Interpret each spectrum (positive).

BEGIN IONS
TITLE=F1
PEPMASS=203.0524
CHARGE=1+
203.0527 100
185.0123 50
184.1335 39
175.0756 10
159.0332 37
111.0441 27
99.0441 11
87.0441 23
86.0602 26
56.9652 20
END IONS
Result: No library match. No formula scored well. Low-mass fragments fit 87.0441 C4H7O2+. Observed at 0.7 min.

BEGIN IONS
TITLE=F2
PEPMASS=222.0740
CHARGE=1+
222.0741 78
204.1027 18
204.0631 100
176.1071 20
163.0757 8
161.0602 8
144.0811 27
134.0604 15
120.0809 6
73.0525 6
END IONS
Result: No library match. Candidate ion formulas, none certain: C9H13NNaO4+, score 0.10. Mass differences fit H2O to 204.0631. Low-mass fragments fit 120.0809 C8H10N+. Observed at 0.7 min.

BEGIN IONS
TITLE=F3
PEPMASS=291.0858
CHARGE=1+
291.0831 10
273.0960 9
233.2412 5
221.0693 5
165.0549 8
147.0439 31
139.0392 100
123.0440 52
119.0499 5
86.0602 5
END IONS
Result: Likely epicatechin, Oc1cc(O)c2c(c1)OC(c1ccc(O)c(O)c1)C(O)C2 (C15H14O6, [M+H]+). Class: Flavonoids. Confidence 0.81. Observed at 0.8 min.
Fragment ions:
119.0499 = C8H7O+
123.0440 = C7H7O2+
139.0392 = C7H7O3+
147.0439 = C9H7O2+
165.0549 = C9H9O3+
Candidates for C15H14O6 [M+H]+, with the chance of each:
81% epicatechin, Oc1cc(O)c2c(c1)OC(c1ccc(O)c(O)c1)C(O)C2
19% not listed

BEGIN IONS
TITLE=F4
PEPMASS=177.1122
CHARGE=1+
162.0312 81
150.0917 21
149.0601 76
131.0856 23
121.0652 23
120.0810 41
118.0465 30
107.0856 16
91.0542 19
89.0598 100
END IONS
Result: The ion at 89.0598 would be the monomer if this is a proton-bound dimer. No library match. No formula scored well. Low-mass fragments fit 120.0810 C8H10N+, 89.0598 C4H9O2+. Possible markers: 120.0810 (phenylalanine immonium), 89.0598 (polyethylene glycol unit). Observed at 0.9 min.

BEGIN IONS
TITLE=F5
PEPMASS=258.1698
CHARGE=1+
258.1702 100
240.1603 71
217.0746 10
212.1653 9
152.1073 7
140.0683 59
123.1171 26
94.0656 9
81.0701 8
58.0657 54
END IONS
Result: Tentative composition C13H24NO4+. A better scan would help confirm this. Confidence 0.82. Observed at 0.9 min.
Fragment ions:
58.0657 = C3H8N+
81.0701 = C6H9+
94.0656 = C6H8N+
123.1171 = C9H15+
152.1073 = C9H14NO+
212.1653 = C12H22NO2+ loss of CH2O2
240.1603 = C13H22NO3+ loss of H2O
258.1702 = precursor

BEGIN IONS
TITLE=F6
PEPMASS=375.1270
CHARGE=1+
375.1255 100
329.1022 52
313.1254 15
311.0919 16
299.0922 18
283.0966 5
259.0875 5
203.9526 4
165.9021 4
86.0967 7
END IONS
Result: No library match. No formula scored well. Low-mass fragments fit 86.0967 C5H12N+. Observed at 1.0 min.

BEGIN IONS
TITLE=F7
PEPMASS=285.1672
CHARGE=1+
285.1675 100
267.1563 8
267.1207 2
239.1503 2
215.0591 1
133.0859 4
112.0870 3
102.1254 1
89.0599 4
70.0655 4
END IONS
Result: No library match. Candidate ion formulas, none certain: C11H21N6O3+, score 0.69. The first would be C11H20N6O3 as [M+H]+. Assuming C11H21N6O3+: peaks explained: 267.1563 C11H19N6O2+, 112.0870 C5H10N3+, 70.0655 C4H8N+. Mass differences fit H2O to 267.1563. Observed at 1.0 min.

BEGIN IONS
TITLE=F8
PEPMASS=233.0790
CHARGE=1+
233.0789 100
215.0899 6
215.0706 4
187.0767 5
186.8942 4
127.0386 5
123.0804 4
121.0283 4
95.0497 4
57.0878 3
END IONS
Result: Tentative composition C11H14NaO4+. A better scan would help confirm this. Observed at 1.0 min.

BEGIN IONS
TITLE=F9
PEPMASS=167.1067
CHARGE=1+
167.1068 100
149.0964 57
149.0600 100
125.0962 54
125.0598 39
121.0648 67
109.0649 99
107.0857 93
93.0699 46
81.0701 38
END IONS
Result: Likely formula C10H14O2 ([M+H]+, ion C10H15O2+). Confidence 0.84. Observed at 1.1 min.
Fragment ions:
81.0701 = C6H9+ loss of C4H6O2
93.0699 = C7H9+ loss of C3H6O2
107.0857 = C8H11+ loss of C2H4O2
109.0649 = C7H9O+ loss of C3H6O
121.0648 = C8H9O+ loss of C2H6O
125.0598 = C7H9O2+ loss of C3H6
149.0964 = C10H13O+ loss of H2O
167.1068 = precursor

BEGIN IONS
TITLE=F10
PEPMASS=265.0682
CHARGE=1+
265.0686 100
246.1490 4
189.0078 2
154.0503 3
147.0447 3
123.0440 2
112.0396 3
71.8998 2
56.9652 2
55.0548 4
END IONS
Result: Tentative composition C11H14NaO6+. This ion alone may not settle the call. Observed at 1.1 min.

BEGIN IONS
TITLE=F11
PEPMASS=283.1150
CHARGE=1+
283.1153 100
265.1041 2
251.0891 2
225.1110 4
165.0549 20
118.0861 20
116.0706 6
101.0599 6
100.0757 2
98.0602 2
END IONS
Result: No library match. No formula scored well. Mass differences fit CH4O to 251.0891. Low-mass fragments fit 118.0861 C5H12NO2+, 116.0706 C5H10NO2+, 101.0599 C5H9O2+, 100.0757 C5H10NO+, 98.0602 C5H8NO+. Observed at 1.1 min.

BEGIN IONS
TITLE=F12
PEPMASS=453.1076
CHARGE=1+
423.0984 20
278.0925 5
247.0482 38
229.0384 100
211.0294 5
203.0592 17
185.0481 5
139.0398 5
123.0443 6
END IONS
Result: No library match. No formula scored well. Mass differences fit CH2O to 423.0984. Low-mass fragments fit 123.0443 C7H7O2+. Observed at 1.1 min.

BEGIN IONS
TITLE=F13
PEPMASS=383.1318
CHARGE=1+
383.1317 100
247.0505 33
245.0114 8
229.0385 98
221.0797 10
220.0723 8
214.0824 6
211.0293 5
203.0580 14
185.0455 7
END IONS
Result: Tentative composition C16H24NaO9+. A better scan would help confirm this. Much of the strong signal is not assigned to this ion. Observed at 1.2 min.

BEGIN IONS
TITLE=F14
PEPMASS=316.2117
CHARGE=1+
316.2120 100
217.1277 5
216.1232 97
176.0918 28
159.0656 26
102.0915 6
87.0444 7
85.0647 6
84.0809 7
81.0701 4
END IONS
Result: [M+H]+ of C16H29NO5; best candidate, uncertain: COC(=O)CCC(=O)OCCN1C(C)(C)CC(O)CC1(C)C. Confidence 0.64. Observed at 1.2 min.
Fragment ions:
81.0701 = C6H9+
84.0809 = C5H10N+
85.0647 = C5H9O+
87.0444 = C4H7O2+
102.0915 = C5H12NO+
159.0656 = C7H11O4+
176.0918 = C7H14NO4+
216.1232 = C10H18NO4+
316.2120 = precursor
Candidates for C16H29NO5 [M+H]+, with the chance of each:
64% COC(=O)CCC(=O)OCCN1C(C)(C)CC(O)CC1(C)C
6% C=C(CC(=O)OC)OOCCN1C(C)(C)CC(O)CC1(C)C
3% COC(=O)CCC(=O)OCCN1C(C)(C)CCC(O)C1(C)C
27% not listed

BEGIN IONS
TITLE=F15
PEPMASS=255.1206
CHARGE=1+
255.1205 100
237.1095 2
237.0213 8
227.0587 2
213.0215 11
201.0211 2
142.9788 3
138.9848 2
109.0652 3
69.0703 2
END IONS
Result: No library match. No formula scored well. Mass differences fit H2O to 237.1095. Low-mass fragments fit 69.0703 C5H9+. Observed at 1.5 min.

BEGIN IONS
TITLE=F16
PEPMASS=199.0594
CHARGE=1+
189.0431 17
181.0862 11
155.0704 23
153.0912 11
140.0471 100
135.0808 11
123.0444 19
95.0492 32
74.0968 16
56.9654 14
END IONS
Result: [M+H]+ of C9H10O5; a weak lead is Syringic acid, COc1cc(C(=O)O)cc(OC)c1O or something close to it. Class: Benzene and substituted derivatives. Confidence 0.66. Observed at 1.5 min.
Fragment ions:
95.0492 = C6H7O+
123.0444 = C7H7O2+ loss of C2H4O3
140.0471 = C7H8O3+•
155.0704 = C8H11O3+ loss of CO2
Candidates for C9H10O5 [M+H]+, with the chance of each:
34% Syringic acid, COc1cc(C(=O)O)cc(OC)c1O
19% 3-Hydroxy-4,5-dimethoxybenzoic acid, COc1cc(C(=O)O)cc(O)c1OC
47% not listed

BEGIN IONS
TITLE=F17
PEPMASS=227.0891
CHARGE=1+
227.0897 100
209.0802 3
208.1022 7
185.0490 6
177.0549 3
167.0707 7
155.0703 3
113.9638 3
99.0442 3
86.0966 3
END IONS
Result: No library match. No formula scored well. Low-mass fragments fit 155.0703 C8H11O3+, 99.0442 C5H7O2+. Observed at 1.5 min.

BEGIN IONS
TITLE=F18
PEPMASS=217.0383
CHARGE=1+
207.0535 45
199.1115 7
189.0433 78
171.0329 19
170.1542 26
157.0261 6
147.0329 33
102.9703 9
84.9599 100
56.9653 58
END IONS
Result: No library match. No formula scored well. Mass differences fit CO to 189.0433, CH2O2 to 171.0329. Observed at 1.5 min.

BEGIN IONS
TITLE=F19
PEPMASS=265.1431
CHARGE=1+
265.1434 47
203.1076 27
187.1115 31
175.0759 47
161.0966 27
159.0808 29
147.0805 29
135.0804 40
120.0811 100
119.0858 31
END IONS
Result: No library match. No formula scored well. Mass differences fit C6H10O4 to 119.0858. Low-mass fragments fit 135.0804 C9H11O+, 120.0811 C8H10N+, 119.0858 C9H11+. Possible markers: 120.0811 (phenylalanine immonium). Observed at 1.6 min.

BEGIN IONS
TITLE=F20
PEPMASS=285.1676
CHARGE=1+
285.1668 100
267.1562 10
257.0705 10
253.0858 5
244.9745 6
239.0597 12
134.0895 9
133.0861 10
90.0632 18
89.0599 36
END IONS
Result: Tentative composition C13H26NaO5+. Observed at 1.6 min.

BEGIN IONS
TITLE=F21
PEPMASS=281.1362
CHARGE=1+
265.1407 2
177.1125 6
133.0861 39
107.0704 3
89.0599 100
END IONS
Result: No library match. Candidate ion formulas, none certain: C13H22NaO5+, score 0.12. Low-mass fragments fit 133.0861 C6H13O3+, 89.0599 C4H9O2+. Possible markers: 133.0861 (polyethylene glycol unit), 89.0599 (polyethylene glycol unit). Observed at 1.6 min.

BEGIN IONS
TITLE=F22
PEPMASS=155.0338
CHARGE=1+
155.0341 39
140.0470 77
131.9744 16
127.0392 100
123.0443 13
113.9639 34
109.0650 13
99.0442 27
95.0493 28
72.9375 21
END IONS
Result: Likely formula C7H6O4 ([M+H]+, ion C7H7O4+). Observed at 1.6 min.

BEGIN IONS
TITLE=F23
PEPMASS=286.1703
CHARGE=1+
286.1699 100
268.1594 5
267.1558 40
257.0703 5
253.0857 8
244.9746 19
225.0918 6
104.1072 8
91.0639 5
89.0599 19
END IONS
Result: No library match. No formula scored well. Low-mass fragments fit 104.1072 C5H14NO+. Possible markers: 104.1072 (choline). Observed at 1.6 min.

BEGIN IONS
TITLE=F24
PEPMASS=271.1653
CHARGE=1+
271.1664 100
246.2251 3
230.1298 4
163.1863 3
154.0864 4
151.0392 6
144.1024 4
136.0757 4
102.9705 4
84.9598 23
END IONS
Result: Ion formula C13H23N2O4+; adduct and structure open. A better scan would help confirm this. Observed at 1.7 min.

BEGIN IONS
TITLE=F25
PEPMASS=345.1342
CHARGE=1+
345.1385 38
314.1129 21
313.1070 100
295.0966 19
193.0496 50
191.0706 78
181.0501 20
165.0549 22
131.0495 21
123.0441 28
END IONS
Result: Tentative composition C19H21O6+. A better scan would help confirm this. Confidence 0.50. Observed at 1.7 min.
Fragment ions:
123.0441 = C7H7O2+
131.0495 = C9H7O+
165.0549 = C9H9O3+
181.0501 = C9H9O4+
191.0706 = C11H11O3+
193.0496 = C10H9O4+
295.0966 = C18H15O4+ loss of CH6O2
313.1070 = C18H17O5+ loss of CH4O

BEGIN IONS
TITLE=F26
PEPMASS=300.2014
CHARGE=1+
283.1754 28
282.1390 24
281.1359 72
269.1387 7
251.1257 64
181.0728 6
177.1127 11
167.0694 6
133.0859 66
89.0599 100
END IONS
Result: Likely Hexaethylene glycol, OCCOCCOCCOCCOCCOCCO (C12H26O7, [M+NH4]+). Class: Organooxygen compounds. Confidence 0.79. Observed at 1.7 min.
Fragment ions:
89.0599 = C4H9O2+ from *CCOCCO
133.0859 = C6H13O3+ from *CCOCCOCCO
283.1754 = C12H27O7+ loss of NH3
Candidates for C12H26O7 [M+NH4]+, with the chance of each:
79% Hexaethylene glycol, OCCOCCOCCOCCOCCOCCO
21% not listed

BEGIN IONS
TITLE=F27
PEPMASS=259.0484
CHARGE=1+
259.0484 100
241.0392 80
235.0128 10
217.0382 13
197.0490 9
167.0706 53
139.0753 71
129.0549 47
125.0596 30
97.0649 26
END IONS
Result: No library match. No formula scored well. Mass differences fit H2O to 241.0392, C2H2O to 217.0382. Low-mass fragments fit 167.0706 C9H11O3+, 129.0549 C6H9O3+, 125.0596 C7H9O2+, 97.0649 C6H9O+. Observed at 1.8 min.

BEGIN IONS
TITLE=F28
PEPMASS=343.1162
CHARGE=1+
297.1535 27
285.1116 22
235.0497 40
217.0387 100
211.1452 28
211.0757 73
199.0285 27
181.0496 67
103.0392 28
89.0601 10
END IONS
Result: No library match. No formula scored well. Low-mass fragments fit 103.0392 C4H7O3+, 89.0601 C4H9O2+. Observed at 1.8 min.

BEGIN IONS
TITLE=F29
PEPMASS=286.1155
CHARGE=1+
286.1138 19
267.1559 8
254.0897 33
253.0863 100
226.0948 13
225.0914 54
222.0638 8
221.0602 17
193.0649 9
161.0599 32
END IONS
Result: Likely formula C17H18O5 ([M+H-H2O]+, ion C17H17O4+). The selected precursor is its M+1 isotope peak. Confidence 0.74. Observed at 1.8 min.

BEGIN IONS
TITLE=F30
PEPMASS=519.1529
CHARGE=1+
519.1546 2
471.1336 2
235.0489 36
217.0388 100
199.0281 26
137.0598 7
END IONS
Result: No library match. Candidate ion formulas, none certain: C22H33O10P2+, score 0.25. Observed at 1.9 min.

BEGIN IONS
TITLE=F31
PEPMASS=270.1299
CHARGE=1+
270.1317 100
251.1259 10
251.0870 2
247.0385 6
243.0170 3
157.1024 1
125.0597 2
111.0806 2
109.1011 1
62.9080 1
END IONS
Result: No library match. No formula scored well. Low-mass fragments fit 111.0806 C7H11O+, 109.1011 C8H13+. Observed at 1.9 min.

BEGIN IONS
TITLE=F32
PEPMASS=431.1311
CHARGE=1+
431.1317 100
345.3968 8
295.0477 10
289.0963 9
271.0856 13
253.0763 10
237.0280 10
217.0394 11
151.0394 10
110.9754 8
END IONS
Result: Ion formula C20H24NaO9+; adduct and structure open. This ion alone may not settle the call. Observed at 1.9 min.

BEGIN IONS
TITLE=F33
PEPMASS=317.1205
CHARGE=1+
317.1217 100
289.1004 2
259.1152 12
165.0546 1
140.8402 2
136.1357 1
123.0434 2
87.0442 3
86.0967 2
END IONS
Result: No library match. No formula scored well. Low-mass fragments fit 87.0442 C4H7O2+, 86.0967 C5H12N+. Possible markers: 86.0967 (leucine or isoleucine immonium). Observed at 1.9 min.

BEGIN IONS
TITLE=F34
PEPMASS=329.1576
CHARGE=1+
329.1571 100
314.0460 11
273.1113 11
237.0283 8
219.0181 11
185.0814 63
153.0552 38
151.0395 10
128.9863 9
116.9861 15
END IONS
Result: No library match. No formula scored well. Observed at 1.9 min.

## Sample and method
Sample origin: Homo sapiens
MS platform: Q Exactive
Sample: extract: 90% ethanol; swab type: S3; material: feces; method: C18 RP-UHPLC Q Exactive positive
Title: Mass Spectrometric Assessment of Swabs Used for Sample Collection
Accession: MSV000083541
